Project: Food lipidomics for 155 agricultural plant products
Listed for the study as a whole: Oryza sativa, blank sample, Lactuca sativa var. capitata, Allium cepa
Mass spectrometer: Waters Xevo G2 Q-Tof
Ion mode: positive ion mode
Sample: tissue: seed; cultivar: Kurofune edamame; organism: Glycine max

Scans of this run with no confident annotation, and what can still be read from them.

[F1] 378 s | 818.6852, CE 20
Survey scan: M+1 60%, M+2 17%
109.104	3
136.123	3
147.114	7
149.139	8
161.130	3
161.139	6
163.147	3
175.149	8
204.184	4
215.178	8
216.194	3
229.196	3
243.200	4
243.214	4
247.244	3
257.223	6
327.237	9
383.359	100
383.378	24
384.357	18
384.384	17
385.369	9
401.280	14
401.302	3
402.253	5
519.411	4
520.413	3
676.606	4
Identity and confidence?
Ion formula C50H92NO7+; adduct and structure open. This scan alone may not settle the call. Much of the strong signal is not assigned to this ion.

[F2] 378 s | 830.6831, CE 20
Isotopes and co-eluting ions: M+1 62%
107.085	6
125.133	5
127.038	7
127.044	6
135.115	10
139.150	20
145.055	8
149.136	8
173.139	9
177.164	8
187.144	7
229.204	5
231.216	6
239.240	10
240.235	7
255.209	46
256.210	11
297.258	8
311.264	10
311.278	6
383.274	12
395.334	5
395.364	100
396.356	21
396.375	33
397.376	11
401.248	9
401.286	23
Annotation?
Ion formula C51H92NO7+; adduct and structure open. This scan alone may not settle the call.

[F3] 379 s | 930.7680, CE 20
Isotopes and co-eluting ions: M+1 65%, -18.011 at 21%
275.199	22	C18H27O2+
277.219	11
339.291	13
415.503	8
491.374	11	C30H51O5+
599.500	34
600.489	9
601.514	45
602.521	23
603.502	15	C38H67O5+
603.530	47
604.537	20
605.539	9
613.480	100	C39H65O5+
614.484	44
615.497	50	C39H67O5+
616.500	12
617.512	55	C39H69O5+
618.523	9
619.540	14
771.612	17	C48H83O7+
877.719	17
879.721	9
879.765	9
895.736	23	C57H99O7+ loss of H2O + NH3
896.734	14	C56H98NO7+ loss of CH6O
897.745	17	C56H99NO7+•
910.763	14
Identity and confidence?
Likely formula C57H100O8 ([M+NH4]+, ion C57H104NO8+). Likely class: Glycerolipids.

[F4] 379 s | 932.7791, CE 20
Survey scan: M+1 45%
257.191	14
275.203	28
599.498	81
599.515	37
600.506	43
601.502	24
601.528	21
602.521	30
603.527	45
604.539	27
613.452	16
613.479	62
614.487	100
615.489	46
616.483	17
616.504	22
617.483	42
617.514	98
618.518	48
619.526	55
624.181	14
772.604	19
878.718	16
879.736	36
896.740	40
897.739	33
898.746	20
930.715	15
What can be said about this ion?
Ion formula C57H104NO8+; adduct and structure open. Likely class: Glycerolipids. What was isolated is the M+2 isotope of that ion.

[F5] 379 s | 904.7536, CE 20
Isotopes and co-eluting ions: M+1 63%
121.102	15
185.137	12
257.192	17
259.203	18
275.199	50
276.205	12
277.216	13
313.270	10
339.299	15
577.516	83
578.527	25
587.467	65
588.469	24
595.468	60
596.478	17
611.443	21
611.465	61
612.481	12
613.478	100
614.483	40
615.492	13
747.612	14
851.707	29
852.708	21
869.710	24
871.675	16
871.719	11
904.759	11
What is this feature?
Ion formula C55H102NO8+; adduct and structure open. This scan alone may not settle the call.

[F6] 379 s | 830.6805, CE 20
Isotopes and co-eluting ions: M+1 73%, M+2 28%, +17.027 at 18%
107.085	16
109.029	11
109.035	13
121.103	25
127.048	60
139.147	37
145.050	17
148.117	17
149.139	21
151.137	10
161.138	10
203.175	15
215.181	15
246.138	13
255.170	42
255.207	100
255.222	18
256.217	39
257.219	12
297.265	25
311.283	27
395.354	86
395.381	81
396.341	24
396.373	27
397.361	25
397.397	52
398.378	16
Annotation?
Ion formula C51H92NO7+; adduct and structure open. This scan alone may not settle the call.

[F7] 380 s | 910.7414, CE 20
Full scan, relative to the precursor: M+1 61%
109.101	4	C8H13+
119.087	3
121.102	3
123.117	3
133.101	3
147.119	4
149.134	4
159.115	3
175.146	6
201.161	3
241.180	4
243.212	6	C18H27+
259.207	5
261.223	9	C18H29O+
317.241	3
337.277	4
521.424	4
595.467	27
596.475	12
597.483	32
598.473	8
598.503	6	C35H68NO6+
599.501	8	C39H67O4+
857.711	3
875.708	100	C57H95O6+ loss of H2O + NH3
876.717	62	C57H96O6+•
877.716	16	C56H95NO6+•
878.723	3
Identity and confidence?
Ion formula probably C57H100NO7+.

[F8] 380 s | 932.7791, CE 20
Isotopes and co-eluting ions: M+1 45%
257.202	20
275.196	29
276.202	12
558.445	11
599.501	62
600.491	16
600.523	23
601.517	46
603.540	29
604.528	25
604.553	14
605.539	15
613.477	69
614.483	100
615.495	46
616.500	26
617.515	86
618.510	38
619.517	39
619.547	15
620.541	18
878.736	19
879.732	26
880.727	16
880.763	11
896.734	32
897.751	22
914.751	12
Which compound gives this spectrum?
Ion formula C57H104NO8+; adduct and structure open. Likely class: Glycerolipids. What was isolated is the M+2 isotope of that ion.

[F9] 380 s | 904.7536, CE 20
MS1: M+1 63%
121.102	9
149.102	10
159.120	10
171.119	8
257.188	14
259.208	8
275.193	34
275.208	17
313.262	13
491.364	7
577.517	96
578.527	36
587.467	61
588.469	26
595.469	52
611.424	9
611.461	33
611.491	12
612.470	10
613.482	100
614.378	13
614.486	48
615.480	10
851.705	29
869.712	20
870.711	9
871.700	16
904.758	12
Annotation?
Ion formula C55H102NO8+; adduct and structure open. This scan alone may not settle the call.

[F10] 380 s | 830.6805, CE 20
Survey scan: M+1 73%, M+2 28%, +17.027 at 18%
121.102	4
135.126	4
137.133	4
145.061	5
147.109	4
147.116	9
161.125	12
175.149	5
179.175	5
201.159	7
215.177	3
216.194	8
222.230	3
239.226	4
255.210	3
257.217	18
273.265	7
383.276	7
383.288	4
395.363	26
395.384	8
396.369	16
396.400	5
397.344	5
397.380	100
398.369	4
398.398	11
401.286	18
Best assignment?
Ion formula probably C51H92NO7+. This scan alone may not settle the call.

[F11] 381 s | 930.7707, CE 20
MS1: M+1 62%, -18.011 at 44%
147.119	6
149.132	6	C11H17+
257.185	7
265.252	10	C18H33O+
275.199	30
275.212	11
276.205	6
339.292	15	C24H37N+•
531.409	6
599.501	23	C39H67O4+
600.509	7
601.518	13	C39H69O4+
603.534	60	C39H71O4+
604.541	22
613.479	100	C39H65O5+
614.465	17	C34H64NO8+
614.491	28	C39H66O5+•
615.492	27
616.490	6
617.514	23	C39H69O5+
619.526	16
877.727	15	C57H97O6+ loss of 2 H2O + NH3
878.732	12	C57H98O6+•
879.731	9
895.736	20	C57H99O7+ loss of H2O + NH3
896.736	14	C56H98NO7+ loss of CH6O
897.758	9
930.776	15	C57H104NO8+ (precursor)
Annotation?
Likely formula C57H100O8 ([M+NH4]+, ion C57H104NO8+). Likely class: Glycerolipids.

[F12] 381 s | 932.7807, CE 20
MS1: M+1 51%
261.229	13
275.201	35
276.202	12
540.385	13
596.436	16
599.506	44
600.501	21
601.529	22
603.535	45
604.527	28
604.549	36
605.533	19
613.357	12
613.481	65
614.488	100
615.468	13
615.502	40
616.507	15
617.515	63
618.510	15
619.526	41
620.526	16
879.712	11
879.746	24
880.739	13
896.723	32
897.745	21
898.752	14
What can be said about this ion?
Ion formula C57H104NO8+; adduct and structure open. Likely class: Glycerolipids. What was isolated is the M+2 isotope of that ion.

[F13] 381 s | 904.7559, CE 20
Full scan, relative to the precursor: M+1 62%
109.103	13
145.104	12
185.132	15	C14H17+
257.189	28	C18H25O+
257.200	9
275.199	45	C18H27O2+
276.202	14
313.276	12	C22H35N+•
339.283	9
491.372	21	C30H51O5+
575.501	10	C37H67O4+
577.517	100	C37H69O4+
578.517	43	C36H68NO4+
587.424	13
587.464	53	C37H63O5+
588.437	11	C36H60O6+•
588.476	20	C37H64O5+•
589.478	11
593.456	10
595.465	25
596.456	10	C34H62NO7+
611.462	46
613.483	66
614.486	49
747.617	11	C46H83O7+
851.694	42
852.712	29	C54H94NO6+ loss of CH8O2
869.725	13	C55H97O7+ loss of H2O + NH3
What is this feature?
Ion formula C55H102NO8+; adduct and structure open. Likely class: Glycerolipids. This scan alone may not settle the call.

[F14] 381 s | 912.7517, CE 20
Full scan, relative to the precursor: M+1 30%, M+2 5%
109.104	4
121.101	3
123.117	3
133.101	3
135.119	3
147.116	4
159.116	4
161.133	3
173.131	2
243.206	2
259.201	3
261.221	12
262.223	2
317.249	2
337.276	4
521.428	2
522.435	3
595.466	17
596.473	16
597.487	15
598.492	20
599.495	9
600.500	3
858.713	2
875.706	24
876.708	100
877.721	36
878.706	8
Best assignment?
Ion formula C57H100NO7+; adduct and structure open. Likely class: Glycerolipids. What was isolated is the M+2 isotope of that ion.

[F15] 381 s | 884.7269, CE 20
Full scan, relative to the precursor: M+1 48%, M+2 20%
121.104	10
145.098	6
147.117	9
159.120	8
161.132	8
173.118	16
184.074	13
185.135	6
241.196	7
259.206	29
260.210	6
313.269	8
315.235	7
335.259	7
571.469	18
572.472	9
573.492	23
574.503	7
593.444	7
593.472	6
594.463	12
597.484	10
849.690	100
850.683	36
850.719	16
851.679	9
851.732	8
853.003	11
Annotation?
Ion formula C55H98NO7+; adduct and structure open. This scan alone may not settle the call.

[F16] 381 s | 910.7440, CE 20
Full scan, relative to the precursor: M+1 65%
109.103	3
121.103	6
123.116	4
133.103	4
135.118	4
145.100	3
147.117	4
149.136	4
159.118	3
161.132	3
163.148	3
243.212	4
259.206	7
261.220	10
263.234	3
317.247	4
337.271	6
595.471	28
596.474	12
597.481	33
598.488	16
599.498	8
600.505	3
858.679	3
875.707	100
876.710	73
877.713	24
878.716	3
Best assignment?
Ion formula C57H100NO7+; adduct and structure open. This scan alone may not settle the call.

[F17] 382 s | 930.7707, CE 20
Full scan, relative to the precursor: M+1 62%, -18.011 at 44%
133.100	5	C10H13+
135.118	6	C10H15+
145.086	6	C7H13O3+
257.183	6
257.196	6
265.252	6	C18H33O+
275.200	39	C18H27O2+
276.207	7
339.291	7	C21H39O3+
599.502	13	C39H67O4+
601.499	8
603.530	63
604.537	23
613.479	100	C39H65O5+
614.483	35
615.492	22
617.512	12	C39H69O5+
619.522	9
813.655	5
877.710	18
877.739	8
878.726	10	C56H96NO6+ loss of CH8O2
879.736	7
895.706	10
895.738	12	C57H99O7+ loss of H2O + NH3
896.736	10	C56H98NO7+ loss of CH6O
897.741	7
930.759	17
Annotation?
Likely formula C57H100O8 ([M+NH4]+, ion C57H104NO8+). Likely class: Glycerolipids.

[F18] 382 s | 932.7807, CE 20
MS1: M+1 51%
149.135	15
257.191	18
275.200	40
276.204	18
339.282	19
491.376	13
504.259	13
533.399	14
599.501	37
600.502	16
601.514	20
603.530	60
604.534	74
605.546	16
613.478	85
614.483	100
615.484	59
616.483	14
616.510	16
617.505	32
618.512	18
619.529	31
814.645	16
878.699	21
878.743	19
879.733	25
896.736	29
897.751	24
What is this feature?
Ion formula C57H104NO8+; adduct and structure open. What was isolated is the M+2 isotope of that ion.

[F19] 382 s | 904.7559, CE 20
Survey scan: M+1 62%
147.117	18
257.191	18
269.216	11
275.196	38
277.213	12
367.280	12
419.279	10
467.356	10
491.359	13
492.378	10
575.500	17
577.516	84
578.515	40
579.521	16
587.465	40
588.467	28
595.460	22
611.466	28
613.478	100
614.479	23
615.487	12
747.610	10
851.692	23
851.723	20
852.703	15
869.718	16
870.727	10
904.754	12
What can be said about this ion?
Ion formula C55H102NO8+; adduct and structure open. This scan alone may not settle the call.
